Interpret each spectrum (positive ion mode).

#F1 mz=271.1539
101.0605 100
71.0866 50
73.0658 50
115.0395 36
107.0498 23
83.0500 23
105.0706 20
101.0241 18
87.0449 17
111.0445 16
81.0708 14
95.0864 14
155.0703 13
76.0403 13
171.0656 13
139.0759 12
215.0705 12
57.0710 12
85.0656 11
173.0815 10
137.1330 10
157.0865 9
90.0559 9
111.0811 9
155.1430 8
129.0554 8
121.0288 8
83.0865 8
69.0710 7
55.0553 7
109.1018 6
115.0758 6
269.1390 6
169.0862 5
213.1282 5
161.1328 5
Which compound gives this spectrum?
Best ion formula, uncertain: C14H23O5+. tR 9.1 min.
Peaks: 173.0815 C8H13O4+ (C6H10O lost) | 171.0656 C8H11O4+ (C6H12O lost) | 169.0862 C9H13O3+ (C5H10O2 lost) | 161.1328 C12H17+ (C2H6O5 lost) | 157.0865 C8H13O3+ (C6H10O2 lost) | 155.1430 C10H19O+ (C4H4O4 lost) | 155.0703 C8H11O3+ (C6H12O2 lost) | 139.0759 C8H11O2+ (C6H12O3 lost) | 137.1330 C10H17+ (C4H6O5 lost) | 129.0554 C6H9O3+ (C8H14O2 lost) | 121.0288 C7H5O2+ (C7H18O3 lost) | 115.0758 C6H11O2+ (C8H12O3 lost) | 115.0395 C5H7O3+ (C9H16O2 lost) | 111.0811 C7H11O+ (C7H12O4 lost) | 111.0445 C6H7O2+ (C8H16O3 lost) | 109.1018 C8H13+ (C6H10O5 lost) | 107.0498 C7H7O+ (C7H16O4 lost) | 105.0706 C8H9+ (C6H14O5 lost) | 101.0605 C5H9O2+ (C9H14O3 lost) | 101.0241 C4H5O3+ (C10H18O2 lost) | 95.0864 C7H11+ (C7H12O5 lost) | 87.0449 C4H7O2+ (C10H16O3 lost) | 85.0656 C5H9O+ (C9H14O4 lost) | 83.0865 C6H11+ (C8H12O5 lost) | 83.0500 C5H7O+ (C9H16O4 lost) | 81.0708 C6H9+ (C8H14O5 lost) | 73.0658 C4H9O+ (C10H14O4 lost) | 71.0866 C5H11+ | 69.0710 C5H9+ | 57.0710 C4H9+ | 55.0553 C4H7+

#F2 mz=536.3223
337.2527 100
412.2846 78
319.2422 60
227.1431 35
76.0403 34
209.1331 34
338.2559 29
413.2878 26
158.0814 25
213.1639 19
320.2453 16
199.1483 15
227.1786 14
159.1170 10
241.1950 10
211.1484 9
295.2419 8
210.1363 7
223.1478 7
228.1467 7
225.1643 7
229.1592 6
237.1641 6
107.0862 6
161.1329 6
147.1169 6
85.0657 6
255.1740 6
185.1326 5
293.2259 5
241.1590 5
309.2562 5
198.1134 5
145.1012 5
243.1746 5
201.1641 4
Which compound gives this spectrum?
Low-mass fragments fit 161.1329 C12H17+, 159.1170 C12H15+, 147.1169 C11H15+, 107.0862 C8H11+, 85.0657 C5H9O+, 76.0403 C2H6NO2+. tR 9.1 min.

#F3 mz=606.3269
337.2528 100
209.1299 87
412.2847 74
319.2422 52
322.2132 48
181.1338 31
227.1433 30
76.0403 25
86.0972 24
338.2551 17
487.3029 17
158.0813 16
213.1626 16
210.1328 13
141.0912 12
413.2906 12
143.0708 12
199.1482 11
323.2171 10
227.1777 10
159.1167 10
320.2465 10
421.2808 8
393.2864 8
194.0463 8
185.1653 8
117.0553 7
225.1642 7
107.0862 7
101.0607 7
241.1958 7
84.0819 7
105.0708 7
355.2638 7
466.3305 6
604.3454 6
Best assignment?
C32H48NO10+; most likely C32H51NO12 as [M+H-2H2O]+. No structure assigned. Class: Steroids and steroid derivatives. tR 9.0 min.
Peaks: 421.2808 C21H41O8+ (C11H7NO2 lost) | 412.2847 C26H38NO3+ (C6H10O7 lost) | 393.2864 C20H41O7+ | 355.2638 C24H35O2+ | 337.2528 C24H33O+ | 319.2422 C24H31+ | 241.1958 C18H25+ | 227.1433 C16H19O+ | 225.1642 C17H21+ | 199.1482 C15H19+ | 194.0463 C9H8NO4+ | 159.1167 C12H15+ | 158.0813 C7H12NO3+ | 141.0912 C8H13O2+ | 117.0553 C5H9O3+ | 107.0862 C8H11+ | 105.0708 C8H9+ | 101.0607 C5H9O2+ | 86.0972 C5H12N+ | 84.0819 C5H10N+ | 76.0403 C2H6NO2+

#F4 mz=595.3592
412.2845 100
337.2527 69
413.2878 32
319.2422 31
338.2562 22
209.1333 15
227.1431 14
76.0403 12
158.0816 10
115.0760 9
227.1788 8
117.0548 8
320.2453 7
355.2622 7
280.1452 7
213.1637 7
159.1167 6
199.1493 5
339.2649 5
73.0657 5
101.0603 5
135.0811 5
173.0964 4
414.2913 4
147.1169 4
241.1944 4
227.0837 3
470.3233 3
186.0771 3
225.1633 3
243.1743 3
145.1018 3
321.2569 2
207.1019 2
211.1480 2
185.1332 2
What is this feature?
Low-mass fragments fit 159.1167 C12H15+, 117.0548 C5H9O3+, 115.0760 C6H11O2+, 76.0403 C2H6NO2+. Formula candidates: C31H51N2O9+ 0.16. tR 9.0 min.

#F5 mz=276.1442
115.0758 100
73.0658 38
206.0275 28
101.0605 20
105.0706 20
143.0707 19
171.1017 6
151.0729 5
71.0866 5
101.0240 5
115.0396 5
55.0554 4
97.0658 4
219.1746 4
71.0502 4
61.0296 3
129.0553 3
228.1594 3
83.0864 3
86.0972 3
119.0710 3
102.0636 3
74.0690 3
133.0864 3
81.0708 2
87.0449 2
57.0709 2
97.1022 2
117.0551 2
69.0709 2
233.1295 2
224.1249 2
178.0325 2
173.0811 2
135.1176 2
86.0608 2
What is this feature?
C12H22NO6+; most likely C12H18O6 as [M+NH4]+. No structure assigned. This scan alone may not settle the call. tR 8.9 min.
Peaks: 171.1017 C9H15O3+ (C3H7NO3 lost) | 115.0758 C6H11O2+ (C6H11NO4 lost) | 115.0396 C5H7O3+ (C7H15NO3 lost) | 105.0706 C8H9+ (C4H13NO6 lost) | 101.0605 C5H9O2+ (C7H13NO4 lost) | 101.0240 C4H5O3+ (C8H17NO3 lost) | 73.0658 C4H9O+ | 71.0866 C5H11+

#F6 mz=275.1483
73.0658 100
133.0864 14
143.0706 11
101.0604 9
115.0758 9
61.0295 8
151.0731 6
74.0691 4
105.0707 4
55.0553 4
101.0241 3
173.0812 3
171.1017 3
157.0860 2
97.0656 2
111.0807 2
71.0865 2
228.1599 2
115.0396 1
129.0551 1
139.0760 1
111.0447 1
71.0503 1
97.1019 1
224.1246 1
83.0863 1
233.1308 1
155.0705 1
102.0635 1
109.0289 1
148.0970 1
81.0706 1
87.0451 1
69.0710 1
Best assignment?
Best ion formula, uncertain: C13H23O6+. tR 9.0 min.
Peaks: 133.0864 C6H13O3+ (C7H10O3 lost) | 115.0758 C6H11O2+ (C7H12O4 lost) | 101.0604 C5H9O2+ (C8H14O4 lost) | 73.0658 C4H9O+ | 61.0295 C2H5O2+

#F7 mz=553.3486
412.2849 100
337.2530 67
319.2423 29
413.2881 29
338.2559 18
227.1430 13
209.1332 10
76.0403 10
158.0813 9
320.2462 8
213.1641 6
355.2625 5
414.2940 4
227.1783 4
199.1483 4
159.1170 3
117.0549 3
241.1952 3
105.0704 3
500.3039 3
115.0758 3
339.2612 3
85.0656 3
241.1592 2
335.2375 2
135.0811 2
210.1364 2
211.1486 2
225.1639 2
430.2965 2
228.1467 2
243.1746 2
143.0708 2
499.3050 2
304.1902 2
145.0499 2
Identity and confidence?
Best ion formula, uncertain: C29H49N2O8+. tR 9.1 min.

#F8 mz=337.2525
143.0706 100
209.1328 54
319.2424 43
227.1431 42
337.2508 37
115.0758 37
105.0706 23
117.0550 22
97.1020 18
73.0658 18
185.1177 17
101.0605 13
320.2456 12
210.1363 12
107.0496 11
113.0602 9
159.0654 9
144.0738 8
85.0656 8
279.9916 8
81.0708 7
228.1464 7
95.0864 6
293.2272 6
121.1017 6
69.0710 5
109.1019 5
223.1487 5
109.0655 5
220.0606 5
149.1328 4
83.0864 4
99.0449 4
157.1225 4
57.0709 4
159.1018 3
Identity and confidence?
Ion formula C24H33O+; adduct and structure open. May be an in-source fragment. tR 8.9 min.

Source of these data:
Species: Fusarium fujikuroi
Mass spectrometer: Q Exactive
Study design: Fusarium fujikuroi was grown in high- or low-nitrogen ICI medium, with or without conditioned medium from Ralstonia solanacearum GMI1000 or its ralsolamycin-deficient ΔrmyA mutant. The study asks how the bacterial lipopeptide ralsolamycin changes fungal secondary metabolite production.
Treatment: unconditioned medium control
Medium: high-nitrogen ICI medium (60 mM NH4NO3)
Material: culture extract
Study: Fusarium
Repository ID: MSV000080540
